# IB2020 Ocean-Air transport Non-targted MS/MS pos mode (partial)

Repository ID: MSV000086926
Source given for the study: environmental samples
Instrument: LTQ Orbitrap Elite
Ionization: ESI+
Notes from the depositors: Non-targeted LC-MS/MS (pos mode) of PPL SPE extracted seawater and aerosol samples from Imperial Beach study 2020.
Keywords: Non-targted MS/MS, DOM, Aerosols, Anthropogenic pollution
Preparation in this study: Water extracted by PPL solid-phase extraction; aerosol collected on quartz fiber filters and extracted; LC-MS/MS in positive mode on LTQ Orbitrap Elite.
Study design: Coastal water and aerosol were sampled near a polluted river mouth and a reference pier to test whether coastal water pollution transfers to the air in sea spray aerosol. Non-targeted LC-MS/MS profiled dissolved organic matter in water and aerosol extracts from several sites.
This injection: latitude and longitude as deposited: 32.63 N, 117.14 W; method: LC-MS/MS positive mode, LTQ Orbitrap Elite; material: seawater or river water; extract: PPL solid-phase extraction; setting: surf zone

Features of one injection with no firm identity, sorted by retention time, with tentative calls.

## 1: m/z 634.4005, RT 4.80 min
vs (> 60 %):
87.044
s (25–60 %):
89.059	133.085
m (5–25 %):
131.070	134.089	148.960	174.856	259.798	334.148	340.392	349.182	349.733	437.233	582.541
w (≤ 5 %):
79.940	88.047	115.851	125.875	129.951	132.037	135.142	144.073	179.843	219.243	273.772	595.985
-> Tentative composition C28H60NO14+. This ion alone may not settle the call. (p = 0.51)

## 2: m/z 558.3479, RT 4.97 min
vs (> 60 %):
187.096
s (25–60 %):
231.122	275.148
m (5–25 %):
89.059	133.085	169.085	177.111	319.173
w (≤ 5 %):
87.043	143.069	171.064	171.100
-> Likely formula C25H48O12 ([M+NH4]+, ion C25H52NO12+). (p = 0.80)

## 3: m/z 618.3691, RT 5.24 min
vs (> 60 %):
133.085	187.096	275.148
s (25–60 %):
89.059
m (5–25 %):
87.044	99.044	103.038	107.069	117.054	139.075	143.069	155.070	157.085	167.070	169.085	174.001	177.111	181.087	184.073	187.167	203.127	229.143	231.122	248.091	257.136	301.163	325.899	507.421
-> Tentative composition C27H56NO14+. (p = 0.59)

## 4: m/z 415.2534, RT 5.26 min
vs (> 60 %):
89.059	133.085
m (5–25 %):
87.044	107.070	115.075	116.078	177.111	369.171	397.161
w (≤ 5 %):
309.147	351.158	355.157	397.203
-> Likely Nonaethylene glycol, OCCOCCOCCOCCOCCOCCOCCOCCOCCO or a close isomer (C18H38O10, [M+H]+). Likely class: Organooxygen compounds. (p = 0.89).
Chance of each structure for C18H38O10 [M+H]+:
  Nonaethylene glycol, OCCOCCOCCOCCOCCOCCOCCOCCOCCO (44%)
  something else (56%)

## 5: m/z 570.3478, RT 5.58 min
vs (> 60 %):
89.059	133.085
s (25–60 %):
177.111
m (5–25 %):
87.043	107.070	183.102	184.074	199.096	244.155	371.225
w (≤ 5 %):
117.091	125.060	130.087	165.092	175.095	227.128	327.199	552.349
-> Tentative composition C26H52NO12+. (p = 0.58)

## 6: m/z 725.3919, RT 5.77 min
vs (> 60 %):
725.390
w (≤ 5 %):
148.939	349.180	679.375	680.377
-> Ion formula C32H62NaO16+; adduct and structure open. This ion alone may not settle the call.

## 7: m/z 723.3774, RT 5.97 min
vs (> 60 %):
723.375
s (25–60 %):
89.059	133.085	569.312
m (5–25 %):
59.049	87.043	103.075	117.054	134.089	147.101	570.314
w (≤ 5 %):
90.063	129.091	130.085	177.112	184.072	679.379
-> Low-mass fragments fit 117.054 C5H9O3+, 89.059 C4H9O2+, 87.043 C4H7O2+.

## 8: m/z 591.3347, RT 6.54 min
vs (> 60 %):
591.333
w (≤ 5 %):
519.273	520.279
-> Ion formula C27H52NaO12+; adduct and structure open. This ion alone may not settle the call.

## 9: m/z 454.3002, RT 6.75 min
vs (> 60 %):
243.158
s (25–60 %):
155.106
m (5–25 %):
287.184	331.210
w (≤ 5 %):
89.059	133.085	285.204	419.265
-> Low-mass fragments fit 155.106 C9H15O2+. Formula candidates: C21H44NO9+ 0.65. Top candidate: [M+NH4]+ of C21H40O9.

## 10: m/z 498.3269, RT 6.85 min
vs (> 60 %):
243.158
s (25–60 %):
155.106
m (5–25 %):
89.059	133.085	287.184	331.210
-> Likely formula C23H44O10 ([M+NH4]+, ion C23H48NO10+). (p = 0.84).
Chance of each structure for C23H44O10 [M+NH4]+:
  O=C(O)CCCCCCCCCC(=O)OCCOCCOCCOCCOCCOCCO (in silico) (16%)
  something else (84%)

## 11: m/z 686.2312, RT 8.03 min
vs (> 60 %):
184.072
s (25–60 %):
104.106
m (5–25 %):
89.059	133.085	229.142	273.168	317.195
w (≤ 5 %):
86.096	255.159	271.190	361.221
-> Low-mass fragments fit 104.106 C5H14NO+, 89.059 C4H9O2+.

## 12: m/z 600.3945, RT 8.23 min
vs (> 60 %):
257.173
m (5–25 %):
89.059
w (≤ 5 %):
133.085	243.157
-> Formula candidates: C28H58NO12+ 0.35.

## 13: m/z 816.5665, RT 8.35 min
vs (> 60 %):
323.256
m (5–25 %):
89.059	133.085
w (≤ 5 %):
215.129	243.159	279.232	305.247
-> Tentative composition C40H82NO15+. The call may need more than this one scan. (p = 0.67).
Chance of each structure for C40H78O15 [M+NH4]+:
  CCCCCCCC(=O)OCCOCCOCCOCCOCCOCCOCCOCCOCCOCCOCCOCCOC(=O)CCCCCCC (27%)
  CCCCCCCCCC(=O)OCCOCCOCCOCCOCCOCCOCCOCCOCCOCCOCCOCCOC(=O)CCCCC (7%)
  CCCCC(CC)C(=O)OCCOCCOCCOCCOCCOCCOCCOCCOCCOCCOCCOCCOC(=O)C(CC)CCCC (7%)
  CCCCCCCC(=O)OCCOCCOCCOCCOCCOCCOCCOCCOCCOCCOCCOCCOC(=O)C(CC)CCCC (6%)
  something else (53%)

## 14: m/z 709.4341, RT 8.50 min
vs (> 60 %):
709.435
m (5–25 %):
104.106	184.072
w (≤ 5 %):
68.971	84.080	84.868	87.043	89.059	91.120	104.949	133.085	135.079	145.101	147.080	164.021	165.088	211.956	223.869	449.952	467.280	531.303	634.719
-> Low-mass fragments fit 135.079 C9H11O+, 104.106 C5H14NO+, 84.080 C5H10N+.

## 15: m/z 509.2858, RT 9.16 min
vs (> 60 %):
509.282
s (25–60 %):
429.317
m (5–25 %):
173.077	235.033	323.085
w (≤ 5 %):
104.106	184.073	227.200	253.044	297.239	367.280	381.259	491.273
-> [M+Na]+ of C22H47O9P; a weak lead is CCCCCCCCCCCCOCCOCCOCCOCCOCCOP(=O)(O)O or something close to it. (p = 0.59).
Chance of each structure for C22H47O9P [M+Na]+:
  CCCCCCCCCCCCOCCOCCOCCOCCOCCOP(=O)(O)O (59%)
  something else (41%)

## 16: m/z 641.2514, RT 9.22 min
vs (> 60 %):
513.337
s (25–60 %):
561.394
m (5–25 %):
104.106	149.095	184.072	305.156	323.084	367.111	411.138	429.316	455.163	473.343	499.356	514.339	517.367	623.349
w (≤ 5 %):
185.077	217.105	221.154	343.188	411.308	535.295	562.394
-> Low-mass fragments fit 149.095 C10H13O+, 104.106 C5H14NO+.

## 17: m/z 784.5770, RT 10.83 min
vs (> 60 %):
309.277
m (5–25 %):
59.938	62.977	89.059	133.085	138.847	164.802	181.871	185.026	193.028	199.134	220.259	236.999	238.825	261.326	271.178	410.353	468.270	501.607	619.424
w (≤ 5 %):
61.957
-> Tentative composition C40H82NO13+. This ion alone may not settle the call. (p = 0.56)

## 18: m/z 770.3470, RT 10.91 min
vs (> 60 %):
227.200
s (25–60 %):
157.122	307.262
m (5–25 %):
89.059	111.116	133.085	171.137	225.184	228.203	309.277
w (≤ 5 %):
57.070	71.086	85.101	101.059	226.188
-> Low-mass fragments fit 171.137 C10H19O2+, 157.122 C9H17O2+, 89.059 C4H9O2+.

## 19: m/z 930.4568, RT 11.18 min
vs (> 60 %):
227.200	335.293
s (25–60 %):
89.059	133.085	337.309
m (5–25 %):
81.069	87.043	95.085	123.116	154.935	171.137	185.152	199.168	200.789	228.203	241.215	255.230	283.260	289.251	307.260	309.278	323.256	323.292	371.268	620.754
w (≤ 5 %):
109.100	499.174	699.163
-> Low-mass fragments fit 171.137 C10H19O2+, 89.059 C4H9O2+, 87.043 C4H7O2+.

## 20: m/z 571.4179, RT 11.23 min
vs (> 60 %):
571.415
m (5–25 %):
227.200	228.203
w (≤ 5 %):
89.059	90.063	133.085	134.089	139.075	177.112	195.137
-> Tentative composition C32H59O8+. This ion alone may not settle the call. (p = 0.65)
